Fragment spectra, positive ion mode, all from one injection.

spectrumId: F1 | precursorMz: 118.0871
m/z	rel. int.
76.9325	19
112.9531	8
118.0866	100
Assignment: Best ion formula, uncertain: C5H12NO2+. tR 645 s.

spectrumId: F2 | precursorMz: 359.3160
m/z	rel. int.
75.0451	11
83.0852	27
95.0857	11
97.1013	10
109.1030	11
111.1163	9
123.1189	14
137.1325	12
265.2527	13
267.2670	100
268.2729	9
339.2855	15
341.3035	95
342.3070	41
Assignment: The ion is C21H43O4+. tR 634 s.

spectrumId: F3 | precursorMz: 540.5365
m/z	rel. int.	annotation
234.1187	5
264.2704	4	C18H34N+
282.2803	15	C18H36NO+
284.2954	3	C18H38NO+
288.1631	2
300.2896	24	C18H38NO2+
301.2990	7
331.2123	3
389.2134	2
429.1929	2
523.3795	3
537.3502	3
537.7028	2
540.5364	100	C34H70NO3+ (precursor)
Assignment: Best ion formula, uncertain: C34H70NO3+. tR 664 s.

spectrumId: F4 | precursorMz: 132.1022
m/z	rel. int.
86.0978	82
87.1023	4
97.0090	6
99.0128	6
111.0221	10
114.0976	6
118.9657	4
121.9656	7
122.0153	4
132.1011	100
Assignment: The ion is C6H14NO2+. This scan alone may not settle the call. tR 645 s.

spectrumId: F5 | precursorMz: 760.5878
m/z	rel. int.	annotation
184.0735	100	C5H15NO4P+
185.0755	5
760.5862	20	C42H83NO8P+ (precursor)
Assignment: Likely formula C42H82NO8P ([M+H]+, ion C42H83NO8P+). Class: Glycerophospholipids. This scan alone may not settle the call. tR 638 s.

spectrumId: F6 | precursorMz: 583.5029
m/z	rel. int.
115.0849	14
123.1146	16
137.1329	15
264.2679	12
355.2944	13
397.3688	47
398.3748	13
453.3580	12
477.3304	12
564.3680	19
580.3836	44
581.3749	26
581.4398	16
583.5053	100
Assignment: Best ion formula, uncertain: C34H67N2O5+. This scan alone may not settle the call. tR 659 s.

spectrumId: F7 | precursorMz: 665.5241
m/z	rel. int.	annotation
294.2809	8	C19H36NO+
299.2589	21	C18H35O3+
312.2871	14
339.2830	10
506.4919	14
521.4897	10
524.5052	100	C33H66NO3+
525.5046	39
526.5297	11
527.4535	8
662.5263	23
663.4508	8
663.5415	19
665.5223	29	C35H74N2O7P+ (precursor)
Assignment: A weak lead: PE-Cer 33:0;O3, C35H73N2O7P, [M+H]+. This scan alone may not settle the call. tR 664 s.

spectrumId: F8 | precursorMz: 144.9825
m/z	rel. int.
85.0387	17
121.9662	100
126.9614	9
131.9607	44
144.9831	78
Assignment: Best ion formula, uncertain: C5H2N2NaS+. This scan alone may not settle the call. Much of the strong signal is not assigned to this ion. tR 652 s.

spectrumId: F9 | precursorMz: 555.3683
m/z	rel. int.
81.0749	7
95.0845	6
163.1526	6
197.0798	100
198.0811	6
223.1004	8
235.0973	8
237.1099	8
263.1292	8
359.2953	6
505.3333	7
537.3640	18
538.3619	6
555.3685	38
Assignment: Best ion formula, uncertain: C34H51O6+. tR 660 s.

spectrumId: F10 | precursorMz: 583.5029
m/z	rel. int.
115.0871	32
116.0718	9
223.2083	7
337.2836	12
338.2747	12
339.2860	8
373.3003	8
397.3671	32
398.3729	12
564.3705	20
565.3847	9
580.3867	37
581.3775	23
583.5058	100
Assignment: Best ion formula, uncertain: C34H67N2O5+. This scan alone may not settle the call. tR 656 s.

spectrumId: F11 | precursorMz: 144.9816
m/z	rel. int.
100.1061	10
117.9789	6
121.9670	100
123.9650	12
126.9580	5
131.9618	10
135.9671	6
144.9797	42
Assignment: Likely inorganic or metal-containing ion. tR 649 s.

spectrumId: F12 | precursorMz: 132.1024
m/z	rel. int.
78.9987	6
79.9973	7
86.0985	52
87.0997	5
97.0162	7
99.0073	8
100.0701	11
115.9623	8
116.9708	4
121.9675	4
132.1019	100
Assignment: Best ion formula, uncertain: C6H14NO2+. tR 639 s.

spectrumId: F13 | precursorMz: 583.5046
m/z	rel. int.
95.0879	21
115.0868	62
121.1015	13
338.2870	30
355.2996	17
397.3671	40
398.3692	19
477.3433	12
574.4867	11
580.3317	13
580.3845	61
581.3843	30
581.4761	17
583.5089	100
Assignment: Best ion formula, uncertain: C34H67N2O5+. tR 657 s.

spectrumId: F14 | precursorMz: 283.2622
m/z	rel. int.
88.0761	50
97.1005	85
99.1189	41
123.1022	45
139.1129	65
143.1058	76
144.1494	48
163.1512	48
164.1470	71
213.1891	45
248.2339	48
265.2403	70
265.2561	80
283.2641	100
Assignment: The ion is C18H35O2+. This scan alone may not settle the call. Much of the strong signal is not assigned to this ion. tR 629 s.

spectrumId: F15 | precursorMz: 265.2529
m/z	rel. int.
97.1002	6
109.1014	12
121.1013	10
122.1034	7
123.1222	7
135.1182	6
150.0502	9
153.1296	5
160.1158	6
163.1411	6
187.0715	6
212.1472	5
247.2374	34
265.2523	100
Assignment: The ion is C18H33O+. tR 635 s.

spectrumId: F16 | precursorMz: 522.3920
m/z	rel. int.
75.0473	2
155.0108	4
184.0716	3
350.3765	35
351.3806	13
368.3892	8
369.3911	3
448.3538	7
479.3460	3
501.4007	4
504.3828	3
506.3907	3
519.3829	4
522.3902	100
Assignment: The ion is C27H57NO6P+. tR 635 s.

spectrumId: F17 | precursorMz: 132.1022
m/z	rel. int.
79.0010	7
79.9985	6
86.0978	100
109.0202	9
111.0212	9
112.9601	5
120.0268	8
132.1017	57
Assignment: The ion is C6H14NO2+. This scan alone may not settle the call. tR 646 s.

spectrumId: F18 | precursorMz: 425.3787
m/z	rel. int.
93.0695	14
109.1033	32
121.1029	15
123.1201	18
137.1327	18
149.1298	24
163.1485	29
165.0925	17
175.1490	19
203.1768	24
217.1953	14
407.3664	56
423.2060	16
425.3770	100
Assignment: The ion is C30H49O+. tR 658 s.

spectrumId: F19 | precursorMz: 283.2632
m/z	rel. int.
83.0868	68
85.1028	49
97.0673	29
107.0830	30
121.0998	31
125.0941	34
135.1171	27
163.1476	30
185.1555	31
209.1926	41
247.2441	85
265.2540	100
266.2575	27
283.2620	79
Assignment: Mass differences fit H2O to 265.2540. tR 631 s.

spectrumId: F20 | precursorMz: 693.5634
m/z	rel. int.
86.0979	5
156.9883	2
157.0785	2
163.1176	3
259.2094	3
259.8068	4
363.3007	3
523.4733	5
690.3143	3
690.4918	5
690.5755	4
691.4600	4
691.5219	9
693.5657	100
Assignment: Unassigned. tR 647 s.

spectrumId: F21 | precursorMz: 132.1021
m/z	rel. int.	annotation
79.0015	6
86.0971	92	C5H12N+
88.0051	7
92.9555	5
98.0092	9
101.0126	6
107.0134	8
111.0182	7
112.9680	6
115.9638	10
117.0604	6
132.1019	100	C6H14NO2+ (precursor)
Assignment: Tentatively Leucine, CC(C)CC(N)C(=O)O or a related isomer (C6H13NO2, [M+H]+). Class: Carboxylic acids and derivatives. tR 644 s.
Ranked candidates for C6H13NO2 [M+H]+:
Leucine, CC(C)CC(N)C(=O)O (0.50)
Isoleucine, CCC(C)C(N)C(=O)O (0.07)
other (0.43)

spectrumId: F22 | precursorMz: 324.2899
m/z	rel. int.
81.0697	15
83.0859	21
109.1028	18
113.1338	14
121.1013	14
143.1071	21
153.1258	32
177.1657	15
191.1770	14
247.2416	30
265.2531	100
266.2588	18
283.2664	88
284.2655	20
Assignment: The ion is C20H38NO2+. This scan alone may not settle the call. tR 634 s.

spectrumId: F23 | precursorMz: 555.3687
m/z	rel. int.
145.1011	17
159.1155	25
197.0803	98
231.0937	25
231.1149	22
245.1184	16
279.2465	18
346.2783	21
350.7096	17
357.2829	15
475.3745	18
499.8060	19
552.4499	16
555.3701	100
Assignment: Best ion formula, uncertain: C34H51O6+. This scan alone may not settle the call. tR 663 s.

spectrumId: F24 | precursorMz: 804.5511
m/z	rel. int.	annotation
86.1008	3
146.9807	12
184.0746	14
313.2744	2	C19H37O3+
599.5013	4	C37H68NaO4+
600.5084	2	C33H72NNaO4P+
621.4892	26
622.4858	8
623.4816	2
745.4796	12	C41H71NaO8P+
746.4789	7	C40H70NNaO8P+
747.4767	3
801.5810	2
804.5537	100	C44H80NNaO8P+ (precursor)
Assignment: A weak lead: PC 36:4, C44H80NO8P, [M+Na]+. tR 650 s.

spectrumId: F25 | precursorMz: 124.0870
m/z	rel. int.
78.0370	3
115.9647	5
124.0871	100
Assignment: The ion is C6H10N3+. This scan alone may not settle the call. tR 638 s.

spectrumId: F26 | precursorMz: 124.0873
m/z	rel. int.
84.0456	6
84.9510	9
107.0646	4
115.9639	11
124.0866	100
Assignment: Best ion formula, uncertain: C6H10N3+. tR 637 s.

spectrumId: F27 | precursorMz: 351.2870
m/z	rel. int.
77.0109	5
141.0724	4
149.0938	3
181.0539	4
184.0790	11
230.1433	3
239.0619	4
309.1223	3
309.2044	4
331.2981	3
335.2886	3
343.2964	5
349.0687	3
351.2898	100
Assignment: Best ion formula, uncertain: C20H40NaO3+. Another ion of the same compound would help confirm this. tR 627 s.

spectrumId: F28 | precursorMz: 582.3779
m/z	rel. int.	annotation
88.0394	11	C3H6NO2+
106.0505	22	C3H8NO3+
155.0110	8	C3H8O5P+
397.3675	100	C25H49O3+
398.3703	20
410.3573	7
477.3344	13	C25H50O6P+
478.3302	6	C24H49NO6P+
564.3671	18	C28H55NO8P+
579.3828	6
579.4845	4
582.3806	40	C28H57NO9P+ (precursor)
Assignment: Probably LPS 22:0, C28H56NO9P, as [M+H]+. tR 649 s.

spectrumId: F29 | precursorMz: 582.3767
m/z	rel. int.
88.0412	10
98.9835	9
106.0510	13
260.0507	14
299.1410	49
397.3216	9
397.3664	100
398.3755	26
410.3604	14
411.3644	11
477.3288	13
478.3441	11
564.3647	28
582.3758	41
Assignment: Best ion formula, uncertain: C28H57NO9P+. tR 653 s.

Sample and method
Organism or sample type: Mus musculus
Mass spectrometer: maXis
Preparation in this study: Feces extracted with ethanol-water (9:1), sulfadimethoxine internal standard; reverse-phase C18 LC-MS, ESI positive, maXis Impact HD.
Material: feces
Treatment: high-fat diet
Genotype: wild type
Time: 11 months
Strain: C57Bl/6
Extract: ethanol-water (9:1)
Method: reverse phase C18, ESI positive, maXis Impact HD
Antibiotics: none
Health: NASH, obesity, HCC
Data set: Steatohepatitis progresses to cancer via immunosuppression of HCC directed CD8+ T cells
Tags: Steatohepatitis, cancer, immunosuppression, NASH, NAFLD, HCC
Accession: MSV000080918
